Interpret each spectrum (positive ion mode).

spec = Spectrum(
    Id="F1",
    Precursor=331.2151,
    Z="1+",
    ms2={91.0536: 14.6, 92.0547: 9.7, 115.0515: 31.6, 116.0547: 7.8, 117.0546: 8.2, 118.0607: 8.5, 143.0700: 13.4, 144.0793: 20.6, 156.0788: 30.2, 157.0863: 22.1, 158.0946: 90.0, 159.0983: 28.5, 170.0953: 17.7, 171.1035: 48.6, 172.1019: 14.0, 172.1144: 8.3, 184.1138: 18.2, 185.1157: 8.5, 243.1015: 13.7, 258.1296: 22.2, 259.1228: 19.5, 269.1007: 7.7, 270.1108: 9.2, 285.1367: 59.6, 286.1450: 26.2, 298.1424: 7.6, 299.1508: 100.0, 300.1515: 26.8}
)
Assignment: Best ion formula, uncertain: C23H27N2+. RT 1.8 min.

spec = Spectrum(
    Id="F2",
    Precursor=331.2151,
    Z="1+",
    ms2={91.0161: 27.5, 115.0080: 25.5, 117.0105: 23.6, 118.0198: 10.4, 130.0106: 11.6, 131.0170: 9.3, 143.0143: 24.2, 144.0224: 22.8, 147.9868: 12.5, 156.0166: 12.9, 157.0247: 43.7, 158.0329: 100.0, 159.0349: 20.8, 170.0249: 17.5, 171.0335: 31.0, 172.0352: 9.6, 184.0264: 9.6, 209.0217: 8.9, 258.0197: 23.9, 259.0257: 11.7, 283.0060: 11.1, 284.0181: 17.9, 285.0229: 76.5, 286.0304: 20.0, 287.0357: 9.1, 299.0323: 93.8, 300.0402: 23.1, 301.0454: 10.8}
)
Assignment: Best ion formula, uncertain: C23H27N2+. This scan alone may not settle the call. Some main peaks are unassigned, so the spectrum may be mixed. RT 1.8 min.

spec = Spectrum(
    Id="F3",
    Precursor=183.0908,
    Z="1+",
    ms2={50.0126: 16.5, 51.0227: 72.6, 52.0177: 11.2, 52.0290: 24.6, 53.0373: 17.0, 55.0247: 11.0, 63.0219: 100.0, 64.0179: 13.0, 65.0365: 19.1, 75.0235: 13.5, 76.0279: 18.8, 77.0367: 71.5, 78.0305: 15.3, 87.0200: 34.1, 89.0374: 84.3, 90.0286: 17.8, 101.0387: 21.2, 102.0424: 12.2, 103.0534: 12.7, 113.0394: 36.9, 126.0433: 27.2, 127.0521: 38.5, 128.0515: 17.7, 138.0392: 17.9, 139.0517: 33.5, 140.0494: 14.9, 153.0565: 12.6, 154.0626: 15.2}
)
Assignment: Likely formula C12H10N2 ([M+H]+, ion C12H11N2+). This scan alone may not settle the call. Confidence 0.92. RT 1.8 min.
Fragment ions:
51.0227 = C4H3+
52.0177 = C3H2N+
53.0373 = C4H5+
63.0219 = C5H3+
64.0179 = C4H2N+
77.0367 = C6H5+
89.0374 = C7H5+ (loss of C5H6N2)
101.0387 = C8H5+ (loss of C4H6N2)
103.0534 = C8H7+ (loss of C4H4N2)
113.0394 = C9H5+ (loss of C3H6N2)
140.0494 = C10H6N+ (loss of C2H5N)
Structure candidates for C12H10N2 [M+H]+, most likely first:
0.20 5,10-dihydrophenazine, c1ccc2c(c1)Nc1ccccc1N2
0.80 something else

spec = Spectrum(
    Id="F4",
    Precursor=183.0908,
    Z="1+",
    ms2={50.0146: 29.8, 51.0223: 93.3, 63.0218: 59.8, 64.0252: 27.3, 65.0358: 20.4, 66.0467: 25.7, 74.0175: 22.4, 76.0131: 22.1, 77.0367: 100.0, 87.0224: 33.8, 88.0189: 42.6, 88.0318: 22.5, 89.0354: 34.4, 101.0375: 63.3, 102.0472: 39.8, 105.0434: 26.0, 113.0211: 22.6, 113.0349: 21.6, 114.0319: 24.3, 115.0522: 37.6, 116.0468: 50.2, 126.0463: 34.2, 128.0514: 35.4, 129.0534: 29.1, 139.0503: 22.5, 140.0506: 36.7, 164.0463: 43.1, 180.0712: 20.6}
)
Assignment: Likely formula C12H10N2 ([M+H]+, ion C12H11N2+). This scan alone may not settle the call. Confidence 0.92. RT 1.8 min.
Fragment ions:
51.0223 = C4H3+
63.0218 = C5H3+
77.0367 = C6H5+
101.0375 = C8H5+ (loss of C4H6N2)
105.0434 = C6H5N2+ (loss of C6H6)
140.0506 = C10H6N+ (loss of C2H5N)
Structure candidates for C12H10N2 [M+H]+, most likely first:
0.07 5,10-dihydrophenazine, c1ccc2c(c1)Nc1ccccc1N2
0.05 9H-carbazol-3-amine, Nc1ccc2[nH]c3ccccc3c2c1
0.88 something else

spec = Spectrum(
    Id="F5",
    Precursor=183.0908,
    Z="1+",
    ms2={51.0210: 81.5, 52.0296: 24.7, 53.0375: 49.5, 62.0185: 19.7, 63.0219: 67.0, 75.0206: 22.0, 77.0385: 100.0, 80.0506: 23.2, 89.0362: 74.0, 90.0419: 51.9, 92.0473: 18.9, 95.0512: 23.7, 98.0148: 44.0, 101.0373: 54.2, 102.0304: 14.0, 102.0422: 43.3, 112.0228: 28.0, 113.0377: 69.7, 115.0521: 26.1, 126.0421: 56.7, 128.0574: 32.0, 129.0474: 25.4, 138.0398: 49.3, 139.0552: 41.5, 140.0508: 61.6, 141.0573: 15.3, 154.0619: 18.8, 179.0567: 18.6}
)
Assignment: The ion is C12H11N2+. This scan alone may not settle the call. Some main peaks are unassigned, so the spectrum may be mixed. RT 1.8 min.

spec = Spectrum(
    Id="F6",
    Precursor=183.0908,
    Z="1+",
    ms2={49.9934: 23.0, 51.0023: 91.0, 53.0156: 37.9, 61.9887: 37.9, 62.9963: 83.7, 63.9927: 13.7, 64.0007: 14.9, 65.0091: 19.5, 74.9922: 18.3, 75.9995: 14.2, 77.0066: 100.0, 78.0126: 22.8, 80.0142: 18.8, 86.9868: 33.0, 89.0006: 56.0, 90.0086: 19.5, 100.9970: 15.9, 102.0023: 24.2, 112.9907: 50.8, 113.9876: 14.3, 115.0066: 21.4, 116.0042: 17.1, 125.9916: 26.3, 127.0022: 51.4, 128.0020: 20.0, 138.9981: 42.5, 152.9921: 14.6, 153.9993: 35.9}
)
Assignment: The ion is C12H11N2+. This scan alone may not settle the call. Some main peaks are unassigned, so the spectrum may be mixed. RT 1.8 min.

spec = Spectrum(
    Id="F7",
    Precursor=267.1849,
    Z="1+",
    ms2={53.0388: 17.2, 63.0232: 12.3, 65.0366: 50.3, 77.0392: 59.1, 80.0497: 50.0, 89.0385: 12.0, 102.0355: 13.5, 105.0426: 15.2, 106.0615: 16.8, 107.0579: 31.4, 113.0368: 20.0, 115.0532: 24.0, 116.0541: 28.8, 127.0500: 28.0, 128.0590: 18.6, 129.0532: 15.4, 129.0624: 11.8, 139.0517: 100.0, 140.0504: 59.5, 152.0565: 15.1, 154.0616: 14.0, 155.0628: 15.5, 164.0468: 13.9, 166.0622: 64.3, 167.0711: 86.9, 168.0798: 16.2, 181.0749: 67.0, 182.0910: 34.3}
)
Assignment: Likely calcium adduct ion: CaC14H29NO+. Confidence 0.55. RT 1.8 min.

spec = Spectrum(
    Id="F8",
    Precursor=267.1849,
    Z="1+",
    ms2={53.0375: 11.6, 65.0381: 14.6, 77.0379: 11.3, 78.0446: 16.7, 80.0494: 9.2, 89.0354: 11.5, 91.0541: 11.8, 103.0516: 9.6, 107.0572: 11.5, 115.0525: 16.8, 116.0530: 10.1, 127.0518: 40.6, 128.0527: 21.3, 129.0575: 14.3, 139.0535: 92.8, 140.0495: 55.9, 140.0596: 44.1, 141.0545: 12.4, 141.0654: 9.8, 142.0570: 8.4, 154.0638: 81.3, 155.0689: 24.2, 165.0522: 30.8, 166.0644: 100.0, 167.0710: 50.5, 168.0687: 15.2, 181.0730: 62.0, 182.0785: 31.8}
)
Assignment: Likely calcium adduct ion: CaC14H29NO+. Confidence 0.55. RT 1.8 min.

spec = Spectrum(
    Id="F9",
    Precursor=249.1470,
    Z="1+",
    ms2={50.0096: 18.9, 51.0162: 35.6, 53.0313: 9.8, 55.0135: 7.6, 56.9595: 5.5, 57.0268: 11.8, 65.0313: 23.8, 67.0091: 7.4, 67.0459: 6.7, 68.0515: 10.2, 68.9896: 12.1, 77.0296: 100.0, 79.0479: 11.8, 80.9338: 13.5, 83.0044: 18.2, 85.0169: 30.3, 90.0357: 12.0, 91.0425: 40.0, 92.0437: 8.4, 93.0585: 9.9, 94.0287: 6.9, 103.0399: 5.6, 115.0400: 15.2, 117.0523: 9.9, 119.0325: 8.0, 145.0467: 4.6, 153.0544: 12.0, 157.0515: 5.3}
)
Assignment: The ion is C15H21O3+. This scan alone may not settle the call. Some main peaks are unassigned, so the spectrum may be mixed. RT 1.7 min.

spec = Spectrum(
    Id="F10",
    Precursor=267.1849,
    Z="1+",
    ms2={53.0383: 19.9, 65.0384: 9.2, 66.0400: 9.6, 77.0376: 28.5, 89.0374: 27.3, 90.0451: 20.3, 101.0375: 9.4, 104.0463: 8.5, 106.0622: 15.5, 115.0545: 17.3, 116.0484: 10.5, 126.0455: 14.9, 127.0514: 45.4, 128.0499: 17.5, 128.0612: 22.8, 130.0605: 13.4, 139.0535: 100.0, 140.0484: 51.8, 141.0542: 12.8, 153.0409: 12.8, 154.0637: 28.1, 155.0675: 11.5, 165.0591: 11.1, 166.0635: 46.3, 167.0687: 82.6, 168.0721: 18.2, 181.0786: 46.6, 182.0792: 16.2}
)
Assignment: Likely calcium adduct ion: CaC14H29NO+. Confidence 0.55. RT 1.8 min.

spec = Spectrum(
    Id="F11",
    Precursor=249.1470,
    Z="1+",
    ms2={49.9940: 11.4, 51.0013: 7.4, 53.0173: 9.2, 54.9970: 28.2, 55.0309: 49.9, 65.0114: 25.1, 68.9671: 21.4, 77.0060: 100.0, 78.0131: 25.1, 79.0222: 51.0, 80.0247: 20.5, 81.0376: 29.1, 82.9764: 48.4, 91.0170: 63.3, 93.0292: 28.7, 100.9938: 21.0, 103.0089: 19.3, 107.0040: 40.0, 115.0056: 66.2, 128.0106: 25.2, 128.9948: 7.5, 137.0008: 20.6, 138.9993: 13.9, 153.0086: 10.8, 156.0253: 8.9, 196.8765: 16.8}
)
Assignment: The ion is C15H21O3+. This scan alone may not settle the call. Some main peaks are unassigned, so the spectrum may be mixed. RT 1.8 min.

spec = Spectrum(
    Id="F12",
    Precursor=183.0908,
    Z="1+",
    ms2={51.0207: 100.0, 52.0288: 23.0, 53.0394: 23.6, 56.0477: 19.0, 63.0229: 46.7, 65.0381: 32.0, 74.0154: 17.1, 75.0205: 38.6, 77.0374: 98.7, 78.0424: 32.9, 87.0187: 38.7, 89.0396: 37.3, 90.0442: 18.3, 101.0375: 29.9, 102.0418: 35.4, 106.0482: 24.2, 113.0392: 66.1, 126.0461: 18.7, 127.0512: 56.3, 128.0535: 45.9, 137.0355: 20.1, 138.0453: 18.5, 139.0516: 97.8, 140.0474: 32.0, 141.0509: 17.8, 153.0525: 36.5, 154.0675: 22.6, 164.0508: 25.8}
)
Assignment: The ion is C12H11N2+. This scan alone may not settle the call. Some main peaks are unassigned, so the spectrum may be mixed. RT 1.8 min.

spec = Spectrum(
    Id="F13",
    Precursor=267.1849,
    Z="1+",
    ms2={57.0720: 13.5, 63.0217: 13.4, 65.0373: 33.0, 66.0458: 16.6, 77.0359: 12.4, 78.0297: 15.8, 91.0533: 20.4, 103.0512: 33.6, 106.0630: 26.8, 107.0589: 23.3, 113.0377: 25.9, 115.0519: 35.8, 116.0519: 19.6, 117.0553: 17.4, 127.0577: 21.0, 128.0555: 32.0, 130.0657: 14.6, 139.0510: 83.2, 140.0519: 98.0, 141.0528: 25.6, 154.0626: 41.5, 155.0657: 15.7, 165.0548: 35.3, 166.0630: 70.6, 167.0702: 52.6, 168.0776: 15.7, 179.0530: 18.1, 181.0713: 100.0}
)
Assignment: Likely calcium adduct ion: CaC14H29NO+. Confidence 0.55. RT 1.8 min.

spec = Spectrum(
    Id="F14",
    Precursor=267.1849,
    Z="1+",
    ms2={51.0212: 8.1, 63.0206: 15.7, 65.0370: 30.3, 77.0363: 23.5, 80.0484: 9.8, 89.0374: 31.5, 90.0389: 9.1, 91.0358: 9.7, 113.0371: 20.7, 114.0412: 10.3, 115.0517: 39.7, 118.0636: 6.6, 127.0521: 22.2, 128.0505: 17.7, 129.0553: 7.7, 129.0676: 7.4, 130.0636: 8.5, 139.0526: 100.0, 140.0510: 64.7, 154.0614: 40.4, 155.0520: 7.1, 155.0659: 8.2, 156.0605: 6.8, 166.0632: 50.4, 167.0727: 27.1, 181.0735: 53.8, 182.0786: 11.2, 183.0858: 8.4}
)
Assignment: Likely calcium adduct ion: CaC14H29NO+. Confidence 0.55. RT 1.8 min.

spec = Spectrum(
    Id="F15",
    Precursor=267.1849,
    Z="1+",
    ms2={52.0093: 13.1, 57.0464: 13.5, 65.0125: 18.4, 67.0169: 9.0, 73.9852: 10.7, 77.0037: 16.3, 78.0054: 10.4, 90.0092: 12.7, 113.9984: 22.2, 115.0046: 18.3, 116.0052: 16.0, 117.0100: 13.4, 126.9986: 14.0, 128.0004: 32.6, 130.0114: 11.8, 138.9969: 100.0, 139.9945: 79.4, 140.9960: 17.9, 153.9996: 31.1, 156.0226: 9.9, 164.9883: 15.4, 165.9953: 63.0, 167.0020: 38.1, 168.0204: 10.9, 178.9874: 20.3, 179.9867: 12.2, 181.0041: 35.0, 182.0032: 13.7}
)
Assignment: Best ion formula, uncertain: C18H23N2+. This scan alone may not settle the call. Some main peaks are unassigned, so the spectrum may be mixed. RT 1.8 min.

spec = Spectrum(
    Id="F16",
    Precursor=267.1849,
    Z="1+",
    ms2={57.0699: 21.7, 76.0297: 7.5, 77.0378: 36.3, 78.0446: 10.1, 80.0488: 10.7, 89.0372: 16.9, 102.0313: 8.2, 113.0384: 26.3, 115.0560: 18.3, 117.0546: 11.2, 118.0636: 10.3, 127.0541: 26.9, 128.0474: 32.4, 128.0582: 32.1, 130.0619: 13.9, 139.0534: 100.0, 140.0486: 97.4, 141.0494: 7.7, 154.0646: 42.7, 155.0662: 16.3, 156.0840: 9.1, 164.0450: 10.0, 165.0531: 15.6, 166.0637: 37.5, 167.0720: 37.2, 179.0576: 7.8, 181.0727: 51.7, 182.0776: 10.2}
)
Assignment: Likely calcium adduct ion: CaC14H29NO+. Confidence 0.55. RT 1.8 min.

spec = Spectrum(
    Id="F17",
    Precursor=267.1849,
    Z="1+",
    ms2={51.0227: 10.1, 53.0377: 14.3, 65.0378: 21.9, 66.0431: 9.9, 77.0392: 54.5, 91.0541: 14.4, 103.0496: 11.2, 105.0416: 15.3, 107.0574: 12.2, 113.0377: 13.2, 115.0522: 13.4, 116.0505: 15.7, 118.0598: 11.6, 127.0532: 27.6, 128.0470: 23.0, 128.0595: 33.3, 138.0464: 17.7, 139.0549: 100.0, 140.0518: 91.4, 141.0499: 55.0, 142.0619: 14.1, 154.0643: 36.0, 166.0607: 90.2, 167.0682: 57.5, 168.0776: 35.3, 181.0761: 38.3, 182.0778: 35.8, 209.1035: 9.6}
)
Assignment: Likely calcium adduct ion: CaC14H29NO+. Confidence 0.55. RT 1.8 min.

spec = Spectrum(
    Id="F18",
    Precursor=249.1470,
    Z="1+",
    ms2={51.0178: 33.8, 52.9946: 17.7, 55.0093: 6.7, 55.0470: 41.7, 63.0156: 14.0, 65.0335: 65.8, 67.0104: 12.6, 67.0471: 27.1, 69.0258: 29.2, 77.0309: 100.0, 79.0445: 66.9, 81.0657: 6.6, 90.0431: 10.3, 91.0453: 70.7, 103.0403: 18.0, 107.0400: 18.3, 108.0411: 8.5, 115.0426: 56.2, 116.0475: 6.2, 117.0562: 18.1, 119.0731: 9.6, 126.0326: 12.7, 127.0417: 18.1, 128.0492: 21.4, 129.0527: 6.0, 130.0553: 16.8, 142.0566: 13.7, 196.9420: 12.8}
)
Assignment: Best ion formula, uncertain: C15H21O3+. This scan alone may not settle the call. Some main peaks are unassigned, so the spectrum may be mixed. RT 1.7 min.

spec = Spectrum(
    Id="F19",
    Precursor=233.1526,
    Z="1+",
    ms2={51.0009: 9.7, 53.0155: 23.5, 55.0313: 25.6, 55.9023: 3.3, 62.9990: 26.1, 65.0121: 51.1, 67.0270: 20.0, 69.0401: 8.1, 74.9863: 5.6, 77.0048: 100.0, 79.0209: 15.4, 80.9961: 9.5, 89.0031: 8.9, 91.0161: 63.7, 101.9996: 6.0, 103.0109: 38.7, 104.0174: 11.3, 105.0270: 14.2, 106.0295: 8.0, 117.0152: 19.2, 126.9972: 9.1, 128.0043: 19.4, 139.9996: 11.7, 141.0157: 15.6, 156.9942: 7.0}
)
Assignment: Best ion formula, uncertain: C15H21O2+. This scan alone may not settle the call. Some main peaks are unassigned, so the spectrum may be mixed. RT 1.8 min.

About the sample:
Source: Antarctic bacteria
Mass spectrometer: Agilent QTOF
Study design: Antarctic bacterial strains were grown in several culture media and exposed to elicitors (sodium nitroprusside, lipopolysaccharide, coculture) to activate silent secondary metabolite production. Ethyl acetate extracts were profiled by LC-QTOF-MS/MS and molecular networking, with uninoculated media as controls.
Sample metadata: medium: ES
Dataset: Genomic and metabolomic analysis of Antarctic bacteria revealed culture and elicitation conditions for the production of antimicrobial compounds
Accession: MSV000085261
